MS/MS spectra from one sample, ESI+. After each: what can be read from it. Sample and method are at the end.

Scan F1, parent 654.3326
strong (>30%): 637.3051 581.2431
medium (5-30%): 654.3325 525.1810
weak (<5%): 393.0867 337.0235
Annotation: Ion C33H54NO8P2+, likely [M+NH4]+ of C33H50O8P2; structure open. RT = 161 s.
Peaks: 525.1810 = C25H35O8P2+ | 581.2431 = C29H43O8P2+ loss of C4H11N | 637.3051 = C33H51O8P2+ loss of NH3 | 654.3325 = precursor
Candidates for C33H50O8P2 [M+NH4]+, with the chance of each: CC(C)(C)c1ccc(OP2(=O)OCC3(CO2)COP(=O)(Oc2ccc(C(C)(C)C)cc2C(C)(C)C)OC3)c(C(C)(C)C)c1 (0.55) | not listed (0.45)

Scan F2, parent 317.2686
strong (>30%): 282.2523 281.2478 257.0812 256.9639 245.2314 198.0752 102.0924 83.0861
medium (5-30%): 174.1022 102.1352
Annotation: Ion C18H37O4+, likely [M+H]+ of C18H36O4; structure open. RT = 178 s

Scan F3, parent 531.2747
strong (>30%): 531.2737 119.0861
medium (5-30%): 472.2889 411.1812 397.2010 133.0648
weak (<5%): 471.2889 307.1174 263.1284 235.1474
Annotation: Tentative composition C33H39O6+. This ion alone may not settle the call. RT = 131 s.
Peaks: 119.0861 = C9H11+ | 133.0648 = C9H9O+ | 235.1474 = C18H19+ | 263.1284 = C15H19O4+ | 307.1174 = C16H19O6+ | 397.2010 = C24H29O5+ | 411.1812 = C24H27O6+ | 531.2737 = precursor

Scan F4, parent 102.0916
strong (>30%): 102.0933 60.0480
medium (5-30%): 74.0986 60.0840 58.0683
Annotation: Tentative composition C5H12NO+. RT = 170 s

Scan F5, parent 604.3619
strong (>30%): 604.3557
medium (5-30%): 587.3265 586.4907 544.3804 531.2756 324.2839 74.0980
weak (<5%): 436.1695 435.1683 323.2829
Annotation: Unassigned. RT = 180 s

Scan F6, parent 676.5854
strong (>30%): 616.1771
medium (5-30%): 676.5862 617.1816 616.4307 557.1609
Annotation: Tentative composition C38H82N3O2S2+. This ion alone may not settle the call. Much of the strong signal is not assigned to this ion. RT = 185 s

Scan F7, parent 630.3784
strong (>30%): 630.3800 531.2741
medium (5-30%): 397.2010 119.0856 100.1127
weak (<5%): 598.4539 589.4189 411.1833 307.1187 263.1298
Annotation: Small ions: 119.0856 C9H11+, 100.1127 C6H14N+. Tentative formulas, best first: C39H52NO6+, score 0.30; C32H57NO9P+, score 0.11. RT = 180 s

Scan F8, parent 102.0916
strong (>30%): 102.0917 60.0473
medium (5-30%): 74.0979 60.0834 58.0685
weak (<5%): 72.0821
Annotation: Tentative composition C5H12NO+. RT = 181 s

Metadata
Species: Homo sapiens
Material: postmortem serum
Method: positive mode
Clinical group: Sudden Infant Death Syndrome
Data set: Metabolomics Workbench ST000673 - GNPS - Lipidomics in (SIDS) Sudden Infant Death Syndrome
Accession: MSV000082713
